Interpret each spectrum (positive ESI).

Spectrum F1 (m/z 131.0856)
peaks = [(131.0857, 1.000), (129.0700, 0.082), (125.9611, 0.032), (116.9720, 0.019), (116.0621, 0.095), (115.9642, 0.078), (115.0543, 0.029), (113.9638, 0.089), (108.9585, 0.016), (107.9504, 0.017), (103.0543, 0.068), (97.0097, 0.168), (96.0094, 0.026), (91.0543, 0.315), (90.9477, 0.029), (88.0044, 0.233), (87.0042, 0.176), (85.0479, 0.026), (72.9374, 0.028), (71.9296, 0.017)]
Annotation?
Losses from the precursor: C2H4 to 103.0543. Main product ions: 115.0543 C9H7+, 103.0543 C8H7+, 91.0543 C7H7+. Best ion formula, uncertain: C10H11+. tR 569 s.

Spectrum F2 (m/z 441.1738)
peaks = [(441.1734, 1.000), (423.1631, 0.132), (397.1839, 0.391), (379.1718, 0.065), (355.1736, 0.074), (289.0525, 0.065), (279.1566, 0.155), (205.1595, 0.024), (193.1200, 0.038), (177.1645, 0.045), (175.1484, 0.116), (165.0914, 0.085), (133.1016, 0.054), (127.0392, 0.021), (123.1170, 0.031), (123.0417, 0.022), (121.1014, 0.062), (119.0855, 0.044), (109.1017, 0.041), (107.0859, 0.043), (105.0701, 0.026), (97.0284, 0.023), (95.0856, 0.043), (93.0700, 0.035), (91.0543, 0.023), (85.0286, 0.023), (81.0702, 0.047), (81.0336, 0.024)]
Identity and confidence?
Losses from the precursor: H2O to 423.1631, CO2 to 397.1839, C3H2O3 to 355.1736. Ion C19H30NaO10+, likely [M+Na]+ of C19H30O10; structure open. This scan alone may not settle the call. tR 570 s.
Possible structures for C19H30O10 [M+Na]+ (probability): CC(C)C1=CC(OC2OC(COC(=O)CC(=O)O)C(O)C(O)C2O)C(C)(O)CC1 0.15; C=CC(C)(O)CCC=C(C)COC1OC(COC(=O)CC(=O)O)C(O)C(O)C1O (in silico) 0.04; not listed 0.81

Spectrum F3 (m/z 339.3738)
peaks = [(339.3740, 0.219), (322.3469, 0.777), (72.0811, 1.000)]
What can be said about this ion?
Losses from the precursor: NH3 to 322.3469. Fragments: 322.3469 C22H44N+, 72.0811 C4H10N+. Tentatively N'-[(Z)-octadec-9-enyl]butane-1,4-diamine, CCCCCCCCC=CCCCCCCCCNCCCCN or a related isomer (C22H46N2, [M+H]+). tR 566 s.
Possible structures for C22H46N2 [M+H]+ (probability): N'-[(Z)-octadec-9-enyl]butane-1,4-diamine, CCCCCCCCC=CCCCCCCCCNCCCCN 0.69; not listed 0.31

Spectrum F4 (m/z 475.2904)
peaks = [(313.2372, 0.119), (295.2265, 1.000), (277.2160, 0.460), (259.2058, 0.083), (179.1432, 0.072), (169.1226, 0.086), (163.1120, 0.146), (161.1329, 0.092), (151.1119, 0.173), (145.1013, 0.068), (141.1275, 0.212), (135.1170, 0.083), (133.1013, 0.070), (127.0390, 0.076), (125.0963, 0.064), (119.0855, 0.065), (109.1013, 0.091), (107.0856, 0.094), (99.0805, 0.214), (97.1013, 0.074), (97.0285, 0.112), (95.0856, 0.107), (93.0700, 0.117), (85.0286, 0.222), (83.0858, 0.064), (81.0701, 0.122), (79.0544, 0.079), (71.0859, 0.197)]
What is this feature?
Losses from the precursor: C6H10O5 to 313.2372, C6H12O6 to 295.2265. Main product ions: 295.2265 C18H31O3+, 277.2160 C18H29O2+, 141.1275 C9H17O+, 99.0805 C6H11O+, 85.0286 C4H5O2+, 71.0859 C5H11+. Best ion formula, uncertain: C24H43O9+. tR 572 s.

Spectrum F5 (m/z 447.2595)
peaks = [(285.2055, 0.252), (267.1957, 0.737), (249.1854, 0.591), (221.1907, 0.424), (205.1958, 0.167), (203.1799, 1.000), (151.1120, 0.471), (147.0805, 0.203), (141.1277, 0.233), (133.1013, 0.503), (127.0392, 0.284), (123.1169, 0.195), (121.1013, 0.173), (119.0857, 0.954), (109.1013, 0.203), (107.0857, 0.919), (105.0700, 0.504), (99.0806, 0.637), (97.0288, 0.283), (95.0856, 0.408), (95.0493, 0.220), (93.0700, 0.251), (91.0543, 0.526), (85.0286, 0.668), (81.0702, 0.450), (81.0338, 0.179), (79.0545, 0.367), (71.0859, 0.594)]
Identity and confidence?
Losses from the precursor: C6H10O5 to 285.2055, C6H12O6 to 267.1957. Peaks explained: 203.1799 C15H23+, 119.0857 C9H11+. Best ion formula, uncertain: C22H39O9+. tR 557 s.

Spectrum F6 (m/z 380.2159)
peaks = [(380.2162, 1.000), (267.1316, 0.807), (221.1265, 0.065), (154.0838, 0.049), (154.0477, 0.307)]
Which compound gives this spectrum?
Fragments: 267.1316 C11H20N2NaO4+, 154.0477 C5H9NNaO3+. Ion C17H31N3NaO5+, likely [M+Na]+ of C17H31N3O5; structure open. tR 563 s.

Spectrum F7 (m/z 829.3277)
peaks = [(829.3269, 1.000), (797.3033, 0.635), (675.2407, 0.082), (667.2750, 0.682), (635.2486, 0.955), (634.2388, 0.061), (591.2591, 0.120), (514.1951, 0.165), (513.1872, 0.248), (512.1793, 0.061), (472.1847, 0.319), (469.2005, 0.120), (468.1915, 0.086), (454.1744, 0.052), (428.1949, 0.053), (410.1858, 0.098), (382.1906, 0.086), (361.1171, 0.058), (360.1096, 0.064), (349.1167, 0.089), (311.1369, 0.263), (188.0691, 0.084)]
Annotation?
Losses from the precursor: CH4O to 797.3033, C6H10O5 to 667.2750. Fragments: 797.3033 C40H46N4NaO12+, 472.1847 C25H27N3NaO5+, 349.1167 C18H18N2NaO4+. Tentatively C=CC1=C(C)C(Cc2[nH]c(C3c4[nH]c(Cc5[nH]c(C=O)c(C)c5CCOC5OC(CO)C(O)C(O)C5O)c(C)c4C(=O)C3C(=O)OC)c(CCC(=O)O)c2C)NC1=O or a related isomer (C41H50N4O13, [M+Na]+). Class: Tetrapyrroles and derivatives. tR 557 s.
Possible structures for C41H50N4O13 [M+Na]+ (probability): C=CC1=C(C)C(Cc2[nH]c(C3c4[nH]c(Cc5[nH]c(C=O)c(C)c5CCOC5OC(CO)C(O)C(O)C5O)c(C)c4C(=O)C3C(=O)OC)c(CCC(=O)O)c2C)NC1=O 0.41; C=CC1=C(C)C(Cc2[nH]c(C3c4[nH]c(Cc5[nH]c(C=O)c(C)c5CCO)c(C)c4C(=O)C3C(=O)OC)c(CCC(=O)OC3OC(CO)C(O)C(O)C3O)c2C)NC1=O (in silico) 0.03; not listed 0.56

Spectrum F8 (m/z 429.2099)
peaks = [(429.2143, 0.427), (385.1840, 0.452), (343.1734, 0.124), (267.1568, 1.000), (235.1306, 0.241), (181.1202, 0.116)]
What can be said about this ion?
Losses from the precursor: C6H10O5 to 267.1568. Peaks explained: 385.1840 C17H30NaO8+, 267.1568 C13H24NaO4+. Ion C19H34NaO9+, likely [M+Na]+ of C19H34O9; structure open. tR 564 s.

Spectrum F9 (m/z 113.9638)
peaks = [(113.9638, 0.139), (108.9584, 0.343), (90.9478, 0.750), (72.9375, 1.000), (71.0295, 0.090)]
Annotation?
Probably not a sample metabolite as such: iron adduct ion, FeC2H4NO+. tR 567 s.

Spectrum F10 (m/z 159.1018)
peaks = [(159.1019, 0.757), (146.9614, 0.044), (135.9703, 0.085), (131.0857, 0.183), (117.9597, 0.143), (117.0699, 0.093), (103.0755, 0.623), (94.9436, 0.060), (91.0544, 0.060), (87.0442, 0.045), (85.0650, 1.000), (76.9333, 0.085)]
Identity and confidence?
Peaks explained: 103.0755 C5H11O2+, 91.0544 C7H7+, 85.0650 C5H9O+. Ion C8H15O3+, likely [M+H]+ of C8H14O3; structure open. tR 558 s.
Possible structures for C8H14O3 [M+H]+ (probability): oxolan-2-ylmethyl propanoate, CCC(=O)OCC1CCCO1 0.34; 3-oxopropyl 3-methylbutanoate, CC(C)CC(=O)OCCC=O 0.21; not listed 0.45

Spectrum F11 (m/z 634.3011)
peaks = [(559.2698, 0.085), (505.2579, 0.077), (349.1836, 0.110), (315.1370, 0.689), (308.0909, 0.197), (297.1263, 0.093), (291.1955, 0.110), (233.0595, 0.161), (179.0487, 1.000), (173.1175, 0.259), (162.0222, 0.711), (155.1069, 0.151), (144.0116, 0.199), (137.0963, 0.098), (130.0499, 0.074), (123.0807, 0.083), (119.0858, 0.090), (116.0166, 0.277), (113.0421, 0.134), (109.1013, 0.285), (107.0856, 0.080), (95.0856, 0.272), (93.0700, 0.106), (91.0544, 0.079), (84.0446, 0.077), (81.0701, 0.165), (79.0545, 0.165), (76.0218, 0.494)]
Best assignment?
Peaks explained: 162.0222 C5H8NO3S+, 116.0166 C4H6NOS+, 109.1013 C8H13+, 76.0218 C2H6NS+. Best ion formula, uncertain: C28H48N3O11S+. tR 562 s.

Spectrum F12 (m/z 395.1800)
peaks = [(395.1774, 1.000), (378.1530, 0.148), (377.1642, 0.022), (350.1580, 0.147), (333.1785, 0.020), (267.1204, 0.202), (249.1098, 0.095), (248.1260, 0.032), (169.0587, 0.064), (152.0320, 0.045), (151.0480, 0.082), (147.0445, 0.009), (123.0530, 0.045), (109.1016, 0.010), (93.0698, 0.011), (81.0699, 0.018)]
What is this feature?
Losses from the precursor: NH3 to 378.1530, CH3NO to 350.1580. Ion C17H28N2NaO7+, likely [M+Na]+ of C17H28N2O7; structure open. tR 554 s.

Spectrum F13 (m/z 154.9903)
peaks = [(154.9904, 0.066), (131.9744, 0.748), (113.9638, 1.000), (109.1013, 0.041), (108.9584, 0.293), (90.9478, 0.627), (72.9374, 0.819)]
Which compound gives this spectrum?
Reads as inorganic or metal-containing ion. tR 573 s.

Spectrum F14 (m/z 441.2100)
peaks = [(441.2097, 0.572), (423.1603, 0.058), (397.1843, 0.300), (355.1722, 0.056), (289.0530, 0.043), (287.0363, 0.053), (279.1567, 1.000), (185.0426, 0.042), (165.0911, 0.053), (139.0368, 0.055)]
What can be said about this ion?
Losses from the precursor: C6H10O5 to 279.1567. Ion C20H34NaO9+, likely [M+Na]+ of C20H34O9; structure open. tR 561 s.

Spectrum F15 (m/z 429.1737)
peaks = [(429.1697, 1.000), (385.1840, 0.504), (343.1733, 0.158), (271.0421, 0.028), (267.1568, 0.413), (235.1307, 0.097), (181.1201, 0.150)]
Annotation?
Losses from the precursor: CO2 to 385.1840, C3H2O3 to 343.1733. Formula candidates: C18H30NaO10+ (100% of fragment height). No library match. tR 560 s.

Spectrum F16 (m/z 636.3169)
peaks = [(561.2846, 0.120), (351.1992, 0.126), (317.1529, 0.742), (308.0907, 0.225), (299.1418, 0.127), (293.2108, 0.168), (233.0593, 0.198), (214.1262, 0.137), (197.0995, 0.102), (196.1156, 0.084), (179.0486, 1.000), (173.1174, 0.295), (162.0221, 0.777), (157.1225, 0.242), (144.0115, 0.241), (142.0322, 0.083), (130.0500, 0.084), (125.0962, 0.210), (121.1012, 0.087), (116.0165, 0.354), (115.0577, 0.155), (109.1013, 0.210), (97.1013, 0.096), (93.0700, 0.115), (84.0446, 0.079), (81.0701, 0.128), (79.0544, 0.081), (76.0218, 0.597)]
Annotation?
Losses from the precursor: C2H5NO2 to 561.2846. Fragments: 162.0221 C5H8NO3S+, 76.0218 C2H6NS+. Ion C28H50N3O11S+, likely [M+H]+ of C28H49N3O11S; structure open. tR 571 s.

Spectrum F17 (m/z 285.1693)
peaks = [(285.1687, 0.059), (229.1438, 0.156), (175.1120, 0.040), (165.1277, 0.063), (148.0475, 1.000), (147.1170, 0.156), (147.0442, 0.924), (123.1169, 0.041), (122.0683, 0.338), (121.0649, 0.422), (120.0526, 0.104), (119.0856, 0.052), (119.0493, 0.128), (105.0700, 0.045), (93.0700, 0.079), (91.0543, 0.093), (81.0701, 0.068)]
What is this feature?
Composition C15H25O5+; not identified further. This scan alone may not settle the call. tR 558 s.

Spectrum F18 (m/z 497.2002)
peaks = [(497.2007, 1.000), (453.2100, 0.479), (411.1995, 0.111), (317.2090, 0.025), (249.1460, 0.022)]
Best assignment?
Losses from the precursor: CO2 to 453.2100, C3H2O3 to 411.1995. Fragments: 453.2100 C21H34NaO9+, 411.1995 C19H32NaO8+, 317.2090 C18H30NaO3+, 249.1460 C13H22NaO3+. Ion C22H34NaO11+, likely [M+Na]+ of C22H34O11; structure open. tR 562 s.

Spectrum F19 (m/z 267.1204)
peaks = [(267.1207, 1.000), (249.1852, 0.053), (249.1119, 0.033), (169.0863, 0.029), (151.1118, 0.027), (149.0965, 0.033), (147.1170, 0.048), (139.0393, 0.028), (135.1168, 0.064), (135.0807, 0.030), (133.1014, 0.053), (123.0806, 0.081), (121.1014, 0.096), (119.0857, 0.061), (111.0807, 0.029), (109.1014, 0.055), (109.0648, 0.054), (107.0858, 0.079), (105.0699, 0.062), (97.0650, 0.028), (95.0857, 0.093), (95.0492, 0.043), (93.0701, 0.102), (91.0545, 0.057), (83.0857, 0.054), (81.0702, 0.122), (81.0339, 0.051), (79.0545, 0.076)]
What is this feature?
Ion C12H20NaO5+, likely [M+Na]+ of C12H20O5; structure open. This scan alone may not settle the call. tR 558 s.

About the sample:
Species: Solanum lycopersicum
Mass spectrometer: Q Exactive
Sample metadata: extract: methanol-water (1:1); material: Placenta; method: Scherzo column, positive ESI, Q Exactive
Data set: Tomato Endophyte Positive Mode
